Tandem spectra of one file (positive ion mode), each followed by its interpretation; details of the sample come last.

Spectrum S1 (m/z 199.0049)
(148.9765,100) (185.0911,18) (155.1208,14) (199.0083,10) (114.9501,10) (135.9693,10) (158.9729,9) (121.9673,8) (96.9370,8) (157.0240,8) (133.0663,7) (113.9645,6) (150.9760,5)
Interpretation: Likely inorganic or metal-containing ion. This scan alone may not settle the call. Observed at 6.0 min.

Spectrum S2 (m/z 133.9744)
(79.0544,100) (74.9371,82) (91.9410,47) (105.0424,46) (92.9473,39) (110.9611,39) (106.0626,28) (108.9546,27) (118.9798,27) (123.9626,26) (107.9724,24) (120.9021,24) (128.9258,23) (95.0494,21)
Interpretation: No confident match or formula. Observed at 3.0 min.

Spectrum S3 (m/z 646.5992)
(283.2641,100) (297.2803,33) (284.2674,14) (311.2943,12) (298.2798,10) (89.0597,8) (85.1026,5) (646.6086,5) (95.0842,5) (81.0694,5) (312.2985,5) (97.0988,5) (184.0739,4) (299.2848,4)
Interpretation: Formula candidates: C38H80NO6+ 0.51. The first would be C38H76O6 as [M+NH4]+. Under C38H80NO6+: main product ions: 311.2943 C20H39O2+, 297.2803 C19H37O2+, 283.2641 C18H35O2+, 95.0842 C7H11+, 85.1026 C6H13+, 81.0694 C6H9+. Observed at 4.8 min.

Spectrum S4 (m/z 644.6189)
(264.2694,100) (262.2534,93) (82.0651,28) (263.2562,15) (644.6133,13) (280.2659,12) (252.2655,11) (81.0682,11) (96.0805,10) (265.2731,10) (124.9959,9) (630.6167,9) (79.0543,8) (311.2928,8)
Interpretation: Formula candidates: C39H82NO5+ 0.75. Under C39H82NO5+: peaks explained: 311.2928 C20H39O2+, 264.2694 C18H34N+, 262.2534 C18H32N+, 252.2655 C17H34N+, 81.0682 C6H9+, 79.0543 C6H7+. Observed at 5.6 min.

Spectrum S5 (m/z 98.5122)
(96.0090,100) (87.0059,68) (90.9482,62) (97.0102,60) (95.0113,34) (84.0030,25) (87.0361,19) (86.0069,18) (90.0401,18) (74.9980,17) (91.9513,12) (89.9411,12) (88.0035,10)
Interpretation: No confident match or formula. Observed at 3.3 min.

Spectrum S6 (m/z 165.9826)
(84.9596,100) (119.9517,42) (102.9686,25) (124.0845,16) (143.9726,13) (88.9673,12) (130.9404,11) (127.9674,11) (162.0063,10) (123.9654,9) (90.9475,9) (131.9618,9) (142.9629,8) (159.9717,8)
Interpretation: Formula candidates: C5H6Cl2NO+ 0.14. Observed at 6.5 min.

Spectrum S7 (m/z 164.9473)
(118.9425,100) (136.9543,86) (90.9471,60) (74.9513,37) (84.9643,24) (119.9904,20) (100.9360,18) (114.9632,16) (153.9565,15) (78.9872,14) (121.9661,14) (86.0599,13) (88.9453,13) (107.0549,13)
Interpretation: Likely inorganic or metal-containing ion. Observed at 1.5 min.

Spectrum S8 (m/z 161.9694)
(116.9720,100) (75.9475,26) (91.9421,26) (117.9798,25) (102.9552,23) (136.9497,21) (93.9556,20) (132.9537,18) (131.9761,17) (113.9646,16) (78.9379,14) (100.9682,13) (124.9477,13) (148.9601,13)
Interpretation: Mass differences fit CO2 to 117.9798, CH4S to 113.9646. Observed at 6.2 min.

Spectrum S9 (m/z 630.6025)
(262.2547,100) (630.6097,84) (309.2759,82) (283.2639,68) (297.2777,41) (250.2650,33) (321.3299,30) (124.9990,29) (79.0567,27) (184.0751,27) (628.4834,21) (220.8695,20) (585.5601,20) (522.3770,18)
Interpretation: No annotation. Observed at 5.1 min.

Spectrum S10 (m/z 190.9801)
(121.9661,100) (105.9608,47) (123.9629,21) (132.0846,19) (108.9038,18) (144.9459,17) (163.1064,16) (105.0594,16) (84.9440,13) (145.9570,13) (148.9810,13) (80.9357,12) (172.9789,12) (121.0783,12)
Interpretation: Mass differences fit CH3NO to 145.9570. Observed at 3.9 min.

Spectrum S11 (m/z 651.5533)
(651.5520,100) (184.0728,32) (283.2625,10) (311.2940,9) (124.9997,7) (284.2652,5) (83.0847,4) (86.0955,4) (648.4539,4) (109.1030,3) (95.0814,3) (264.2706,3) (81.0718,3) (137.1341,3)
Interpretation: No annotation. Observed at 4.8 min.

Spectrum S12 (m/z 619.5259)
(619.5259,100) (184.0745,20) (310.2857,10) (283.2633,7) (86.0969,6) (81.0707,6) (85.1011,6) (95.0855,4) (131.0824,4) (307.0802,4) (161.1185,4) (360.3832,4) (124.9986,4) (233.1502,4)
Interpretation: Formula candidates: C34H71N2O7+ 0.18. Observed at 4.9 min.

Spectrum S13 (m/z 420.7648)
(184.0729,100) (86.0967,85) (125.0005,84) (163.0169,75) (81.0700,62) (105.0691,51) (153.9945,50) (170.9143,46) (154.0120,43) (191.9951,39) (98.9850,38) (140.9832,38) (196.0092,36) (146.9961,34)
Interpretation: No confident match or formula. Observed at 4.1 min.

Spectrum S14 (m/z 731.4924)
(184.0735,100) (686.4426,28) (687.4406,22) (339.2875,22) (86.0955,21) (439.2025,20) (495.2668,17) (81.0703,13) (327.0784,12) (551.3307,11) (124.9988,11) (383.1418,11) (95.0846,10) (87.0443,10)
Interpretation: No annotation. Observed at 5.0 min.

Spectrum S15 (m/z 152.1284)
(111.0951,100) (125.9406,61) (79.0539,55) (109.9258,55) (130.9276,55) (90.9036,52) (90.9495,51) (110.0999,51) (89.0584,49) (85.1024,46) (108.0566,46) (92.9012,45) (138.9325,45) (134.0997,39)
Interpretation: Ion formula probably C6H18NO3+. Another ion of the same compound would help confirm this. Much of the strong signal is not assigned to this ion. Observed at 2.3 min.

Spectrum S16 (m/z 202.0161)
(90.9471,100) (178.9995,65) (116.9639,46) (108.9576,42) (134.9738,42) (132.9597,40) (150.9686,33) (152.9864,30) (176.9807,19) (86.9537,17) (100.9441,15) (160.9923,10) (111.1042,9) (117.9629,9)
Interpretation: Likely inorganic or metal-containing ion. Observed at 2.6 min.

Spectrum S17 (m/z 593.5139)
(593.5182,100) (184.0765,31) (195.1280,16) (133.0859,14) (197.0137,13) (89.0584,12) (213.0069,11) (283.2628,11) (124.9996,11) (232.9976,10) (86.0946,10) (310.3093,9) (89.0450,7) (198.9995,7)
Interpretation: Unassigned. Observed at 4.7 min.

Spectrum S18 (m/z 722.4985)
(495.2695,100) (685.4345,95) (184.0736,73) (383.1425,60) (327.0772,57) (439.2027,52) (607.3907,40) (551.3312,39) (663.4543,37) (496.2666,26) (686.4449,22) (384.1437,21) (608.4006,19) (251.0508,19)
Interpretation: Probably PC 29:1;O2, C37H72NO10P, as [M+H]+. Observed at 5.2 min.
Peaks:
- 663.4543 C35H68O9P+ (loss of C2H5NO)
- 608.4006 C34H59NO6P+
- 607.3907 C31H60O9P+
- 551.3312 C27H52O9P+
- 496.2666 C22H43NO9P+
- 495.2695 C23H44O9P+

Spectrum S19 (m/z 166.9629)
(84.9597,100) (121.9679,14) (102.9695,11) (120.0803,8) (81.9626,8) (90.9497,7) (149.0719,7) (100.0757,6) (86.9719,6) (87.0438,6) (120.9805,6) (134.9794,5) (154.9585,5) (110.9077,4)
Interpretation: Likely inorganic or metal-containing ion. Observed at 0.8 min.

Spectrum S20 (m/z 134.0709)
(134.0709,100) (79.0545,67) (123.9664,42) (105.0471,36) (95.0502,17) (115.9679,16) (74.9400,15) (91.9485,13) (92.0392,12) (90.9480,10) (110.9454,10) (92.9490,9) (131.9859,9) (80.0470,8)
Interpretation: Ion C7H8N3+, likely [M+H]+ of C7H7N3; structure open. Observed at 2.6 min.

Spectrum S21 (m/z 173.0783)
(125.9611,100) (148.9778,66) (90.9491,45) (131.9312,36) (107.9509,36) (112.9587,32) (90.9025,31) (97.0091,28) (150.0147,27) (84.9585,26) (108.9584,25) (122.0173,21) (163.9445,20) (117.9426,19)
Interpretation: Ion formula probably C6H14NaO4+. The call may need more than this one scan. Much of the strong signal is not assigned to this ion. Observed at 6.7 min.

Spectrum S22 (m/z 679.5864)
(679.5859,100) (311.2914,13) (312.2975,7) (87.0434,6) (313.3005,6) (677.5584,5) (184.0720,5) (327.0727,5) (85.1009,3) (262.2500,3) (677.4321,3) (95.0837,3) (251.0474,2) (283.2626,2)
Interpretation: No confident match or formula. Observed at 5.7 min.

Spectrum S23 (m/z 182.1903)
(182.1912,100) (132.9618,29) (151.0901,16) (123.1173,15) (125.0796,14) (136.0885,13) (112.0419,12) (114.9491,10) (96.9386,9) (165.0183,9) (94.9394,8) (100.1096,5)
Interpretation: Ion formula probably C12H24N+. Observed at 6.0 min.

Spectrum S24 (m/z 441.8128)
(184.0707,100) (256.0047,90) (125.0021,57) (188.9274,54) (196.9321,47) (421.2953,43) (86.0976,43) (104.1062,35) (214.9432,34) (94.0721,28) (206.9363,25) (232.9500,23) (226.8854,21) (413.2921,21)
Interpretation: No annotation. Observed at 6.3 min.

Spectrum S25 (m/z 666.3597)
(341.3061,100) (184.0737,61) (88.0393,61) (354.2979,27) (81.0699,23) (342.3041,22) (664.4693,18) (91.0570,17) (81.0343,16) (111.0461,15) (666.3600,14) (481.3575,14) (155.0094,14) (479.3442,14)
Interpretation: Unassigned. Observed at 3.9 min.

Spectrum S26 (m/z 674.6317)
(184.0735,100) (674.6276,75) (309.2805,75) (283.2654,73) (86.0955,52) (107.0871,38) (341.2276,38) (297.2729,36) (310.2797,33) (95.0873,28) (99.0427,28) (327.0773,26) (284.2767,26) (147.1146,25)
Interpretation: Unassigned. Observed at 4.9 min.

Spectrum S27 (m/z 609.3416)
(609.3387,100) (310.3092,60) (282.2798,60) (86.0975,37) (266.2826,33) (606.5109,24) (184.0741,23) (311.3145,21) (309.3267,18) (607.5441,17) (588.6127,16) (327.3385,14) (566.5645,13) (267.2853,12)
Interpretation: Unknown. Observed at 5.9 min.

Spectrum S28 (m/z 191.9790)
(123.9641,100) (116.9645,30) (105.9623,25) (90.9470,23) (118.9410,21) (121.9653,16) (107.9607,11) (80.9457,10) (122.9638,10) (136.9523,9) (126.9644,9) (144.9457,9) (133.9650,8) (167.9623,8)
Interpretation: Formula candidates: C5H6NO3S2+ 0.36. Observed at 0.2 min.

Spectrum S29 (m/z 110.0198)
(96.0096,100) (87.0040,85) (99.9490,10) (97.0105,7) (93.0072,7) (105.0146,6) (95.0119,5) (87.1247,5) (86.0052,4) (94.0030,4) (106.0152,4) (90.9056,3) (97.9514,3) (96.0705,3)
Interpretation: Likely magnesium adduct ion: MgC2H4N3O+. This scan alone may not settle the call. Observed at 2.4 min.

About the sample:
Instrument: maXis
Study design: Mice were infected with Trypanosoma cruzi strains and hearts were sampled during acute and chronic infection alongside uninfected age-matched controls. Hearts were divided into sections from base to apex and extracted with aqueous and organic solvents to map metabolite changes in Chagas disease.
Sample: run type: blank
Dataset: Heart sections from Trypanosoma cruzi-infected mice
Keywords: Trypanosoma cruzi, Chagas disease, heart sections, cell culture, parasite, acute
